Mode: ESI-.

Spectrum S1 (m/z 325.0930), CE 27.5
87.0090 3
117.0346 7 C8H5O-
119.0501 7 C8H7O-
145.0296 100 C9H5O2-
161.0459 4 C6H9O5-
163.0401 8 C9H7O3-
179.0561 6 C6H11O6-
325.0929 32 C15H17O8- (precursor)
ID: Tentatively O=C(C=Cc1ccc(O)cc1)OC1C(O)OC(CO)C(O)C1O or a related isomer (C15H18O8, [M-H]-). Class: Cinnamic acids and derivatives. Confidence 0.52.
Ranked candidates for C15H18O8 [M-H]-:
- O=C(C=Cc1ccc(O)cc1)OC1C(O)OC(CO)C(O)C1O 21%
- O=C(C=Cc1ccc(O)cc1)OC1C(CO)OC(O)C(O)C1O 3%
- other 76%

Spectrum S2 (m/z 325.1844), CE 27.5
119.0504 1
145.0295 1
170.0037 1
183.0121 19 C8H7O3S-
184.0199 1
197.0283 1
310.0846 1
325.1842 100 C18H29O3S- (precursor)
ID: Tentatively 4-dodecan-6-ylbenzenesulfonic acid, CCCCCCC(CCCCC)c1ccc(S(=O)(=O)O)cc1 or a related isomer (C18H30O3S, [M-H]-). Confidence 0.52.
Ranked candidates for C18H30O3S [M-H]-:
- 4-dodecan-3-ylbenzenesulfonic acid, CCCCCCCCCC(CC)c1ccc(S(=O)(=O)O)cc1 30%
- 4-dodecan-2-ylbenzenesulfonic acid, CCCCCCCCCCC(C)c1ccc(S(=O)(=O)O)cc1 9%
- 4-dodecan-6-ylbenzenesulfonic acid, CCCCCCC(CCCCC)c1ccc(S(=O)(=O)O)cc1 3%
- 4-(4,6,8-trimethylnonan-3-yl)benzenesulfonic acid, CCC(c1ccc(S(=O)(=O)O)cc1)C(C)CC(C)CC(C)C 3%
- other 55%

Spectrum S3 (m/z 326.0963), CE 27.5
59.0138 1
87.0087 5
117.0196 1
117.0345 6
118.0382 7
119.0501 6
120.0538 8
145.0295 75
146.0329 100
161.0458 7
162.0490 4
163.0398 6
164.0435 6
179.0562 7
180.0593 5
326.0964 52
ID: Mass differences fit C6H12O6 to 146.0329. By mass alone: 161.0458 C6H9O5-, 119.0501 C8H7O-, 87.0087 C3H3O3-.

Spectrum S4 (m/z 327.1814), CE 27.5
59.0138 61 C2H3O2-
71.0013 2
71.0136 3
97.0296 3
151.1123 2
165.0916 3
165.1280 19 C11H17O-
177.2279 2
185.8900 2
187.1147 3
191.1438 14 C13H19O-
203.1445 20 C14H19O-
204.1159 3
205.1240 4 C13H17O2-
206.1311 14 C13H18O2-•
207.1386 3
219.1389 14 C14H19O2-
221.1541 24 C14H21O2-
231.1392 3
237.1503 29 C14H21O3- (C3H6O3 lost)
239.1653 28 C14H23O3- (C3H4O3 lost)
249.1496 31 C15H21O3- (C2H6O3 lost)
267.1603 100 C15H23O4- (C2H4O2 lost)
ID: Ion C17H27O6-, likely [M+CH3COO]- of C15H24O4; structure open. Confidence 0.78.
Ranked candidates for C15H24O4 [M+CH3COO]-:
- CC1(C)CCCC2(C)C1C(O)C=C(CO)C2(O)C=O 23%
- other 77%

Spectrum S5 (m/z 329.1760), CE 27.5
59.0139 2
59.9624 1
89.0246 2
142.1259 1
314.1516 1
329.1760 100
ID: Ion C20H25O4-, likely [M-H]- of C20H26O4; structure open.

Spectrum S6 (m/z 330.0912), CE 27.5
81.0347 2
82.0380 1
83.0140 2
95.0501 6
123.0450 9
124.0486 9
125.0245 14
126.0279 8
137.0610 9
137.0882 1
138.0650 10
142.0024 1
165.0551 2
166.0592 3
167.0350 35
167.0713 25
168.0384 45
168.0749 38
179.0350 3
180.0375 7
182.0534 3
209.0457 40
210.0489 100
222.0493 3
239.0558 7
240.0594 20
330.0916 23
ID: Mass differences fit C6H10O5 to 168.0384. By mass alone: 137.0610 C8H9O2-, 125.0245 C6H5O3-, 123.0450 C7H7O2-, 95.0501 C6H7O-.

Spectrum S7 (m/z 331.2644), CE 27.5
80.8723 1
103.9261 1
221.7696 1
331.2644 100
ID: Best ion formula, uncertain: C22H35O2-.

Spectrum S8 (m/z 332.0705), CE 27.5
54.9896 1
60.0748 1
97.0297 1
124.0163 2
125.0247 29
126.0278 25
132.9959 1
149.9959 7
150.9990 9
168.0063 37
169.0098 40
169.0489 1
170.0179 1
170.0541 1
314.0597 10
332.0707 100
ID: Mass differences fit H2O to 314.0597. By mass alone: 125.0247 C6H5O3-.

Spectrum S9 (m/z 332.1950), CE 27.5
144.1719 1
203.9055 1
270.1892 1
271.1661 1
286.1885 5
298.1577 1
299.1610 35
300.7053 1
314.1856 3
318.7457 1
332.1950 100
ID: Unknown.

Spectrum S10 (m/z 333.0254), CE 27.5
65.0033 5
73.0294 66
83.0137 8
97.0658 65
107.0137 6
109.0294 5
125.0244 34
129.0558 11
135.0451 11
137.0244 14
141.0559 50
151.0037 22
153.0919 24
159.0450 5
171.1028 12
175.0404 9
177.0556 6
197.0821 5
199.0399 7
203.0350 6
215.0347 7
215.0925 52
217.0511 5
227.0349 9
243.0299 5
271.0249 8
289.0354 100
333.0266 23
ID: Ion C15H9O9-, likely [M-H]- of C15H10O9; structure open.

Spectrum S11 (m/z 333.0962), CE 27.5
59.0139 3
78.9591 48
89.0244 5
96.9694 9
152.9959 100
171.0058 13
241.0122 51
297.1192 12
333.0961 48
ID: Formula candidates: C10H22O10P-, score 0.23. Mass differences fit HCl to 297.1192.

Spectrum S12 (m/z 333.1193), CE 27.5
59.0137 9 C2H3O2-
65.0033 6 C4HO-
73.0295 89 C3H5O2-
83.0137 5 C4H3O2-
97.0659 91 C6H9O-
107.0138 9
109.0293 6 C6H5O2-
125.0243 32 C6H5O3-
129.0558 11 C6H9O3-
135.0299 3
135.0450 12 C8H7O2-
137.0244 14 C7H5O3-
141.0558 67 C7H9O3-
151.0036 18
153.0919 33 C9H13O2-
159.0458 7 C10H7O2-
171.1031 15 C9H15O3-
175.0397 7 C10H7O3-
197.0821 6 C10H13O4-
203.0350 9 C11H7O4-
215.0357 5 C12H7O4-
215.0927 67 C10H15O5-
227.0352 7
243.0299 7
245.0450 5 C13H9O5- (CH12O4 lost)
271.0250 6
289.0354 85
333.1195 100 C14H21O9- (precursor)
ID: Best ion formula, uncertain: C14H21O9-. Confidence 0.84.

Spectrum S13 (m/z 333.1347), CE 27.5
109.0294 1
123.0450 1
139.0401 1
149.0242 1
151.0036 1
153.0190 1
163.0042 3
165.0195 5 C8H5O4-
177.0199 1
215.0715 3
229.0505 1
243.0652 1
245.0824 3
270.0894 1
273.0473 1
273.0771 30 C15H13O5- (C3H8O lost)
288.1006 94 C16H16O5-•
289.0724 1
315.0506 5
318.1111 9
320.0904 46
333.1346 100 C18H21O6- (precursor)
ID: Best ion formula, uncertain: C18H21O6-. Confidence 0.82.
Ranked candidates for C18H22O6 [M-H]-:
- COCOC1c2cc3cc(OC)cc(OC)c3c(O)c2COC1C 13%
- COc1cc(CCc2cc(CO)c(O)c(OC)c2)cc(CO)c1O 9%
- COc1cc(CO)cc(-c2cc(CO)cc(OC)c2OC)c1OC 7%
- other 71%

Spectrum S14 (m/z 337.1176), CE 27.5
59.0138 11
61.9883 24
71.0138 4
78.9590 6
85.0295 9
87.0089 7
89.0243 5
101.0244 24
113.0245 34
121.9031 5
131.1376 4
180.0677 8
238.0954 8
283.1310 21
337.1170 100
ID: By mass alone: 113.0245 C5H5O3-, 101.0244 C4H5O3-, 89.0243 C3H5O3-, 87.0089 C3H3O3-, 85.0295 C4H5O2-, 71.0138 C3H3O2-, 59.0138 C2H3O2-.

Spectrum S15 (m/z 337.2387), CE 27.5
57.0345 2 C3H5O-
59.0139 7 C2H3O2-
71.0136 2 C3H3O2-
83.0503 1 C5H7O-
84.0215 1
99.0815 4 C6H11O-
113.0971 4 C7H13O-
129.0924 6 C7H13O2-
193.1604 2 C13H21O-
207.1391 2 C13H19O2-
223.1339 5 C13H19O3-
237.1493 11 C14H21O3-
319.2281 7 C20H31O3- (H2O lost)
322.1203 1
337.2388 100 C20H33O4- (precursor)
ID: Tentatively the lipid FA 20:3;O2 (C20H34O4, [M-H]-). Confidence 0.61.

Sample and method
Study organism: Taxus wallichiana var. chinensis
Instrument: Q Exactive
Project: Reference metabolome of Taxus wallichiana var. chinensis, several tissues, redundant spectra removed
